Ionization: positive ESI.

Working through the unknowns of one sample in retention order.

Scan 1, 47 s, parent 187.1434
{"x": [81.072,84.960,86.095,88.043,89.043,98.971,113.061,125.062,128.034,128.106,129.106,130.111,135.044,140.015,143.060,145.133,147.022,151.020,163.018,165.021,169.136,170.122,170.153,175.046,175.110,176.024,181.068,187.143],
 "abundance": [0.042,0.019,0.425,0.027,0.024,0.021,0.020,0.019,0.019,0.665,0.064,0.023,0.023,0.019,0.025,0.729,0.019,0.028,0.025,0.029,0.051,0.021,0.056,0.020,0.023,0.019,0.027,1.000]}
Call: [M+H]+ of C9H18N2O2; best candidate, uncertain: N-(5-acetamidopentyl)acetamide, CC(=O)NCCCCCNC(C)=O. A better scan would help confirm this. Confidence 0.57.
Peaks:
  128.106 = C7H14NO+ loss of C2H5NO
  145.133 = C7H17N2O+ loss of C2H2O
  187.143 = C9H19N2O2+ precursor
Structure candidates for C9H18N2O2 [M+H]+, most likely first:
  N-(5-acetamidopentyl)acetamide, CC(=O)NCCCCCNC(C)=O, p=57%
  not listed, p=43%

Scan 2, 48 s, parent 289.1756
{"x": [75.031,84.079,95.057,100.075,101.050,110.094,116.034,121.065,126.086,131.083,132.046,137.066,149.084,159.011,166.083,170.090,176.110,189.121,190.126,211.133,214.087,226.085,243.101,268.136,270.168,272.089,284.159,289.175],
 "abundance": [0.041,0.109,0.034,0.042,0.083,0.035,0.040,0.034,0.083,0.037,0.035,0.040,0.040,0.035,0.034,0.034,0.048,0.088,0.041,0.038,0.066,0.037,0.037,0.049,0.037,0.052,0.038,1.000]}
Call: Small ions: 121.065 C8H9O+, 116.034 C4H6NO3+.

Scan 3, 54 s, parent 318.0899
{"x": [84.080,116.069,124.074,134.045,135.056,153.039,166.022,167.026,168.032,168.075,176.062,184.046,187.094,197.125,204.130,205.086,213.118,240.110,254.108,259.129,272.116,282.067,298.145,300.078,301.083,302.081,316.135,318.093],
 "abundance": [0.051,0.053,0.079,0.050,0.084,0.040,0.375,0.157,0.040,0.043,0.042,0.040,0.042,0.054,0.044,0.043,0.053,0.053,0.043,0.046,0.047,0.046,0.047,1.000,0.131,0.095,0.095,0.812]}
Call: Neutral losses: H2O to 300.078. Small ions: 84.080 C5H10N+.

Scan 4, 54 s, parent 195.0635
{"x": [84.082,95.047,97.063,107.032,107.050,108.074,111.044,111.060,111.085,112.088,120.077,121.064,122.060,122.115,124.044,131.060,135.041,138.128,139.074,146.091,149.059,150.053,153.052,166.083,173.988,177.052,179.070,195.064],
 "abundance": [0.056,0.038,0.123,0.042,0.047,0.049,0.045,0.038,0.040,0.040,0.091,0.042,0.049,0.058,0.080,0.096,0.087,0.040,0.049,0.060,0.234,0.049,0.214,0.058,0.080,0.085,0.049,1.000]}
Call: Neutral losses: H2O to 177.052, C2H2O to 153.052, CH2O2 to 149.059, C2H4O2 to 135.041. Small ions: 131.060 C8H7N2+, 122.060 C7H8NO+.

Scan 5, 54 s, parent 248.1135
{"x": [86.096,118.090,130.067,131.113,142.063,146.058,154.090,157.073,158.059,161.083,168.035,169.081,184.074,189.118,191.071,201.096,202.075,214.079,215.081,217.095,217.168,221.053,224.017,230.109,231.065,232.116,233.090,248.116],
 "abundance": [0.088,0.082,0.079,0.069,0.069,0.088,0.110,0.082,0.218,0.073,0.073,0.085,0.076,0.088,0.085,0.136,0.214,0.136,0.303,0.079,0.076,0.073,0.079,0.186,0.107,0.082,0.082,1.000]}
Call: Small ions: 86.096 C5H12N+.

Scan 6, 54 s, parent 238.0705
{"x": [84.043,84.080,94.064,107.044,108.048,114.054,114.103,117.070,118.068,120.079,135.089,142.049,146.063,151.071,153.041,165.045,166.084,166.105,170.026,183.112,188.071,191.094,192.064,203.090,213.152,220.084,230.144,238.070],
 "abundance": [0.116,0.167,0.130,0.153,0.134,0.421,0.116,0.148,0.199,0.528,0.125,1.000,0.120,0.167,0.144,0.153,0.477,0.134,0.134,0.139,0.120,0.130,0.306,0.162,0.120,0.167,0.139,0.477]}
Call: Tentative composition C11H12NO5+.

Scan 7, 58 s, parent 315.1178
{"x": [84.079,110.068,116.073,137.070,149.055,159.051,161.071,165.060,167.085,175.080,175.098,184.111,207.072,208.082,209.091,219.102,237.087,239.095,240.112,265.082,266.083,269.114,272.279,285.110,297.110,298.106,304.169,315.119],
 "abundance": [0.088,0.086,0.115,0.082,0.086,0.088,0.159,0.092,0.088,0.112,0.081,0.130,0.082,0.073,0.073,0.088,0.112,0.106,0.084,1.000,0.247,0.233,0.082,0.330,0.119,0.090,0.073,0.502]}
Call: Tentative composition C13H19N2O7+. Confidence 0.53.
Peaks:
  137.070 = C7H9N2O+
  149.055 = C4H9N2O4+
  161.071 = C9H9N2O+
  208.082 = C7H14NO6+
  209.091 = C10H13N2O3+
  237.087 = C11H13N2O4+ loss of C2H6O3
  265.082 = C12H13N2O5+ loss of CH6O2
  269.114 = C12H17N2O5+ loss of CH2O2
  315.119 = C13H19N2O7+ precursor
Structure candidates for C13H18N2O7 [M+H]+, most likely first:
  COC(=O)NN1C(C)=C(C(=O)OC)C2(CCOC2=O)C1(C)O, p=15%
  not listed, p=85%

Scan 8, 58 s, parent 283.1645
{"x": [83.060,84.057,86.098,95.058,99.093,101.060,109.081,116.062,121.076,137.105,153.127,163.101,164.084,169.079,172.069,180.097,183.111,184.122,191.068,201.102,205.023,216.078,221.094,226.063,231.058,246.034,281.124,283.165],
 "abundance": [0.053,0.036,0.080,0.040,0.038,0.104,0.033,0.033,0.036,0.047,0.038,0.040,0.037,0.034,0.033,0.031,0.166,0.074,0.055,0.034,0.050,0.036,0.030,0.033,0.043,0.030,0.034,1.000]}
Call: Small ions: 153.127 C10H17O+, 101.060 C5H9O2+, 83.060 C4H7N2+.

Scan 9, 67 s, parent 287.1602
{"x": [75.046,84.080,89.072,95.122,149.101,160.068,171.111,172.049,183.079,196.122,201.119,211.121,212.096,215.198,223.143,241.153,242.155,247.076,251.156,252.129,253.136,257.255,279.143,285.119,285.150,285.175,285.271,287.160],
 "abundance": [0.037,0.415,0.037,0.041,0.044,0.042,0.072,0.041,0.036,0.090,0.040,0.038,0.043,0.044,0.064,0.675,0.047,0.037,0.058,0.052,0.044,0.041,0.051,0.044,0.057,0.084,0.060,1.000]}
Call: Tentative composition C13H23N2O5+. Confidence 0.56.
Peaks:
  84.080 = C5H10N+
  171.111 = C8H15N2O2+
  223.143 = C12H19N2O2+ loss of CH2O2 + H2O
  241.153 = C12H21N2O3+ loss of CH2O2
  287.160 = C13H23N2O5+ precursor

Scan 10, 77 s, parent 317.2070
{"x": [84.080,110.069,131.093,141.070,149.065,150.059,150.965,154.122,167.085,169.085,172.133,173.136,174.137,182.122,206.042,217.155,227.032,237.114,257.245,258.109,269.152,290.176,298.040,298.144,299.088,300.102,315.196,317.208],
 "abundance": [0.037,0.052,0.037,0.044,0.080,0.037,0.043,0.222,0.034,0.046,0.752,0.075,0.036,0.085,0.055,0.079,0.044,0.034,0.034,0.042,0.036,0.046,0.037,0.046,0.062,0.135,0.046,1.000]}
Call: Tentative composition C15H29N2O5+. Confidence 0.53.
Peaks:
  84.080 = C5H10N+
  154.122 = C9H16NO+
  167.085 = C13H11+
  169.085 = C9H13O3+
  172.133 = C9H18NO2+
  217.155 = C10H21N2O3+
  317.208 = C15H29N2O5+ precursor

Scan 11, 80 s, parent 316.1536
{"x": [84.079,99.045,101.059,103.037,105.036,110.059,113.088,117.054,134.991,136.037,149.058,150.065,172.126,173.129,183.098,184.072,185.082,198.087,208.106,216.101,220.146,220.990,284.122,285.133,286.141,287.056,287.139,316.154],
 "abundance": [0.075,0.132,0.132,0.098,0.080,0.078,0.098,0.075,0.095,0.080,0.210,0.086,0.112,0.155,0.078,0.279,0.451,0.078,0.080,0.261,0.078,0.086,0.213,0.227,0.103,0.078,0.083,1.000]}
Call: Neutral losses: CH2O to 286.141. Small ions: 117.054 C5H9O3+.

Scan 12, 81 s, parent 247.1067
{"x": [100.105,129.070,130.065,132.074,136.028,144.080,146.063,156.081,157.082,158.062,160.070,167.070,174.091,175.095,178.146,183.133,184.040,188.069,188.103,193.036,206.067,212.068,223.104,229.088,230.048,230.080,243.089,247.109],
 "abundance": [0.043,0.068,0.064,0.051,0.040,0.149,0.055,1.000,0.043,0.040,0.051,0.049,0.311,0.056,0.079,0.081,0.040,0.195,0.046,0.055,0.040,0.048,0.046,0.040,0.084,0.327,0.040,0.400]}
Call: Tentative composition C13H15N2O3+.

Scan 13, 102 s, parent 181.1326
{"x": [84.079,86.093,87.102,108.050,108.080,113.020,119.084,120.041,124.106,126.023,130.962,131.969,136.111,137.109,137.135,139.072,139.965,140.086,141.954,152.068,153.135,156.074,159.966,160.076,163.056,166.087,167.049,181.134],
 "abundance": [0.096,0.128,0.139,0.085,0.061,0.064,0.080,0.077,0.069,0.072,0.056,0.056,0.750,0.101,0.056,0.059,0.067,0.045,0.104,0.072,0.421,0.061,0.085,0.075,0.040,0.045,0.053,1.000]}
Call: Neutral losses: CH3NO to 136.111. Small ions: 136.111 C9H14N+, 108.080 C7H10N+.

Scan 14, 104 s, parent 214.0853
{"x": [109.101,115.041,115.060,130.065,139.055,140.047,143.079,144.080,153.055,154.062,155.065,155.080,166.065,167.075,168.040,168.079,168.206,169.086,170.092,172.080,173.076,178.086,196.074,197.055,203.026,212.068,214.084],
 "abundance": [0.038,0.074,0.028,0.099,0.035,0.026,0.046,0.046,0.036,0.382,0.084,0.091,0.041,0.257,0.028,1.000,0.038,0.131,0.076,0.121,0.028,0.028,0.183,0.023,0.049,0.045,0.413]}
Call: Composition C13H12NO2+; not identified further. A better scan would help confirm this.

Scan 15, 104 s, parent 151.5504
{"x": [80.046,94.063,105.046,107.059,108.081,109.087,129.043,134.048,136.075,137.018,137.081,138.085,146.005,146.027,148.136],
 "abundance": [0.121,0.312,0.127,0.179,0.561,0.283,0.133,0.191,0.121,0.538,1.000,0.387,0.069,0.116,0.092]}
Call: Unassigned.

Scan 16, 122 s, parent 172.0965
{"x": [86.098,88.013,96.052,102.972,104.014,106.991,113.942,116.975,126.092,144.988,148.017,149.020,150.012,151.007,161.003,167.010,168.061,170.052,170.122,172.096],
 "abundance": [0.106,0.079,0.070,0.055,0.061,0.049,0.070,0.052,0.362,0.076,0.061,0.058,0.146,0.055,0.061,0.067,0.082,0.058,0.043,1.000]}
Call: Tentative composition C8H14NO3+.

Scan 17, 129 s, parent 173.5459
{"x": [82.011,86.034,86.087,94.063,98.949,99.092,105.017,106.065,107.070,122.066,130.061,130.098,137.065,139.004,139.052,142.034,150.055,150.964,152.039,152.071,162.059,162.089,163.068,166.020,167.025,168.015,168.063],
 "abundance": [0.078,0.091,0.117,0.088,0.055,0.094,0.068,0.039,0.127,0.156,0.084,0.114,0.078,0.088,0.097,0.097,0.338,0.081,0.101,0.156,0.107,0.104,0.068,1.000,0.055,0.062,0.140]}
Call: Not annotated.

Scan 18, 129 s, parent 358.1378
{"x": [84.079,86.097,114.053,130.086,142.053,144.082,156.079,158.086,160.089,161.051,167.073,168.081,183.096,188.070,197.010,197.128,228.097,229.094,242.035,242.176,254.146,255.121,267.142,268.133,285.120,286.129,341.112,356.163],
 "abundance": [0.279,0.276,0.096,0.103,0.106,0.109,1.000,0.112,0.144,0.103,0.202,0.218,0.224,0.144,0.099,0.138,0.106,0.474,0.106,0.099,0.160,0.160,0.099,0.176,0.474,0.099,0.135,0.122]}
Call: Neutral losses: NH3 to 341.112, C5H7NO3 to 229.094. Small ions: 86.097 C5H12N+. Possible markers: 86.097 (leucine or isoleucine immonium).

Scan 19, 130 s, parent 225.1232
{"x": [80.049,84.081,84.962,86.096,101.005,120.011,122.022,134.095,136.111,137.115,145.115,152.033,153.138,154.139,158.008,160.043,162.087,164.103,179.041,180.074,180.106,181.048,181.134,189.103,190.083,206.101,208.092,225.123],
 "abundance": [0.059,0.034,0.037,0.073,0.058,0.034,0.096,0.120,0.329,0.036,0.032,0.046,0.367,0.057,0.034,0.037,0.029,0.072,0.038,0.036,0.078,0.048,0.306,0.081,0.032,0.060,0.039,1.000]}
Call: Ion C11H17N2O3+, likely [M+H]+ of C11H16N2O3; structure open. A better scan would help confirm this. Confidence 0.72.
Peaks:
  80.049 = C5H6N+
  84.081 = C5H10N+
  86.096 = C5H12N+
  136.111 = C9H14N+ loss of C2H3NO3
  152.033 = C7H6NO3+ loss of C4H11N
  153.138 = C9H17N2+ loss of C2O3
  181.134 = C10H17N2O+ loss of CO2
  225.123 = C11H17N2O3+ precursor
